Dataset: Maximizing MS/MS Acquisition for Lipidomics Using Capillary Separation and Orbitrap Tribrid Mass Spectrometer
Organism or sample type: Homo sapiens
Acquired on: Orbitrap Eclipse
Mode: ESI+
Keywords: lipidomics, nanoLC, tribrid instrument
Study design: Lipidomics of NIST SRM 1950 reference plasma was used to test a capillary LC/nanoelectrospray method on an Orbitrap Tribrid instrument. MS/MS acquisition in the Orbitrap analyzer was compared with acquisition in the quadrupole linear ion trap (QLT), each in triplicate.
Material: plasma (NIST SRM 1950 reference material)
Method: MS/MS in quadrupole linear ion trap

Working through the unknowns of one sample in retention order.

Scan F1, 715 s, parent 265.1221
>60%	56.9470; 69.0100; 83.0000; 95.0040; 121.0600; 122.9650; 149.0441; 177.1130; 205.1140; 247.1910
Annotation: Not annotated.

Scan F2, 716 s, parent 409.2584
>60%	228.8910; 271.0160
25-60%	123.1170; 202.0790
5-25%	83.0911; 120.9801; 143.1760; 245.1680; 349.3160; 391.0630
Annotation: Not annotated.

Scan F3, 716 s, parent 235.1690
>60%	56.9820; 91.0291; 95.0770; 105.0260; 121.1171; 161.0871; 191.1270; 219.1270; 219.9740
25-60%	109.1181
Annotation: Ion formula probably C15H23O2+. This scan alone may not settle the call. Much of the strong signal is not assigned to this ion.

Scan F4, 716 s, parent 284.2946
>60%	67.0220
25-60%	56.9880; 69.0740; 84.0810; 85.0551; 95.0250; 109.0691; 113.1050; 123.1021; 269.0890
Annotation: Ion formula probably C18H38NO+. Much of the strong signal is not assigned to this ion.

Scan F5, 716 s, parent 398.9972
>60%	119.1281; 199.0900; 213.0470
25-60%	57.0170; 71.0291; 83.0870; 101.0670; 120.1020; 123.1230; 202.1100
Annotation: No annotation.

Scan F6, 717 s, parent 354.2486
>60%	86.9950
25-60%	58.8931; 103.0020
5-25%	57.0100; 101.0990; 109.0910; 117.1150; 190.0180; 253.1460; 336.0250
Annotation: No confident match or formula.

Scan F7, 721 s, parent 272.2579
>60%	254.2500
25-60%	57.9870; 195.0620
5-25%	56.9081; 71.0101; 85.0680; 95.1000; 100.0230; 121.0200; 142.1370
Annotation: Ion formula probably C16H34NO2+. This scan alone may not settle the call.

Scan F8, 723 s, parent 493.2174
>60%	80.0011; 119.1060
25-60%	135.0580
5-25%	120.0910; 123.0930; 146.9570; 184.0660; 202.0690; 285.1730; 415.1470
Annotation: No confident match or formula.

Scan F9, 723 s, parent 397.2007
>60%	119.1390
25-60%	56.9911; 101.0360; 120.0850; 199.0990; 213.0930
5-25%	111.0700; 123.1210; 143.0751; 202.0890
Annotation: Ion formula C24H29O5+; adduct and structure open. This scan alone may not settle the call. Much of the strong signal is not assigned to this ion.

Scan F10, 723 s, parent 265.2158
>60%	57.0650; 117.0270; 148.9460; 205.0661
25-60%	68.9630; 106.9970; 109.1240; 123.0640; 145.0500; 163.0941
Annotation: Not annotated.

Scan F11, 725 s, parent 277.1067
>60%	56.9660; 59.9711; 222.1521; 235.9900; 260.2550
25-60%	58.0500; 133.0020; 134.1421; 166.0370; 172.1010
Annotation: Ion formula probably C15H17O5+. This scan alone may not settle the call. Much of the strong signal is not assigned to this ion.

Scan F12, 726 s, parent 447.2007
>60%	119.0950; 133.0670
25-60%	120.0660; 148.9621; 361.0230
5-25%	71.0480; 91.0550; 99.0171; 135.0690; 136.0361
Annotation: Ion formula probably C24H31O8+. This scan alone may not settle the call. Much of the strong signal is not assigned to this ion.

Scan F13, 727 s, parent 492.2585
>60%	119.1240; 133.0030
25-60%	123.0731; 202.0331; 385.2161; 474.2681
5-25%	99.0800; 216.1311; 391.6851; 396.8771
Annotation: Unassigned.

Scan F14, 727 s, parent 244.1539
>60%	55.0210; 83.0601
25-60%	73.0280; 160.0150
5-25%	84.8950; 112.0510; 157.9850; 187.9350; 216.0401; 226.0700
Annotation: Unassigned.

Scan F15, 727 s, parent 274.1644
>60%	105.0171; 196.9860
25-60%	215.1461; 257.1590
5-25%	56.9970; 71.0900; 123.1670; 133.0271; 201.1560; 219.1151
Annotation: No annotation.

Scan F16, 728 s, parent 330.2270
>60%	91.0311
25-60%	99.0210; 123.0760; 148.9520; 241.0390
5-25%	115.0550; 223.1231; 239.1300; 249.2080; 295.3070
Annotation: Ion formula probably C17H32NO5+. Much of the strong signal is not assigned to this ion.

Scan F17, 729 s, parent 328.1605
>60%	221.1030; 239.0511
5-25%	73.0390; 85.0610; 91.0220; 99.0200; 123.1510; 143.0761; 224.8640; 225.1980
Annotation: No confident match or formula.

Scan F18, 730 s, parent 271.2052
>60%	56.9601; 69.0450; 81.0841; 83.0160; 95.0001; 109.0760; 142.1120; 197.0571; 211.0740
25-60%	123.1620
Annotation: No annotation.

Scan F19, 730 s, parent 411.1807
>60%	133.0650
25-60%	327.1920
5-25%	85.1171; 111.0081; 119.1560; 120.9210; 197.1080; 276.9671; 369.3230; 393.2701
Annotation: Ion formula probably C24H27O6+. Confidence 0.50.
Peak formulas, by exact mass: 133.0650: C9H9O+; 111.0081: C5H3O3+

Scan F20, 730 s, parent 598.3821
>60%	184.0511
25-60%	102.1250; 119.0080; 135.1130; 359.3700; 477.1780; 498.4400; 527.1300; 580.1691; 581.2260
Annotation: No annotation.

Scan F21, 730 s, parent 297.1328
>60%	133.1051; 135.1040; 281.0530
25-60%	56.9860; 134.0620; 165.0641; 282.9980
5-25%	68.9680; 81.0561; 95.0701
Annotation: No confident match or formula.

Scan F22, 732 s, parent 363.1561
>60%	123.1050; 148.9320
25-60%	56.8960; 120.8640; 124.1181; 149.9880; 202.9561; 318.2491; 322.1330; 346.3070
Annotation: Ion formula probably C21H24NaO4+. Another ion of the same compound would help confirm this. Much of the strong signal is not assigned to this ion.

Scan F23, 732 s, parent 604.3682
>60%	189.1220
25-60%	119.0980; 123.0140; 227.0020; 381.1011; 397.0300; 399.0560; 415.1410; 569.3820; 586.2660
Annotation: Unassigned.

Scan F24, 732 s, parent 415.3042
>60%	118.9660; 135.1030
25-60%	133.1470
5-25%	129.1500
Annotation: Ion formula probably C26H40NO3+. What was isolated is the M+1 isotope of that ion.

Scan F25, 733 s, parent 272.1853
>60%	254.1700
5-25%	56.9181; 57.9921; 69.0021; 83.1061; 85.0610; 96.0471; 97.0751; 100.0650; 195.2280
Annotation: Ion formula probably C14H26NO4+. Much of the strong signal is not assigned to this ion.

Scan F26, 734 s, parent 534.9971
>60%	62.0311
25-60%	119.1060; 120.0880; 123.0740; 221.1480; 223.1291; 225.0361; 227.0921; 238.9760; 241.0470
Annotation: Unassigned.

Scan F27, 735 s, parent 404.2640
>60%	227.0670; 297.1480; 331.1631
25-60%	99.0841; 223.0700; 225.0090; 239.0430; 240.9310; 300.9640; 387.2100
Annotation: No confident match or formula.

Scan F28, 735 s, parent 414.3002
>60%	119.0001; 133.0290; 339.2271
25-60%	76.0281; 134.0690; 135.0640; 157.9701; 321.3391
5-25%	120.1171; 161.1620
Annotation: Ion formula probably C26H40NO3+. Much of the strong signal is not assigned to this ion.

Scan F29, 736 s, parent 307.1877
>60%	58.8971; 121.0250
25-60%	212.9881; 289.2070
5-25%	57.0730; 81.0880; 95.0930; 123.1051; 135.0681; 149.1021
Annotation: Ion formula probably C16H28NaO4+. Another ion of the same compound would help confirm this.

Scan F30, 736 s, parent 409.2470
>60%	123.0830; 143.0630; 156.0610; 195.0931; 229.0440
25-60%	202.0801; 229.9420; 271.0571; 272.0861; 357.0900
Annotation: No annotation.
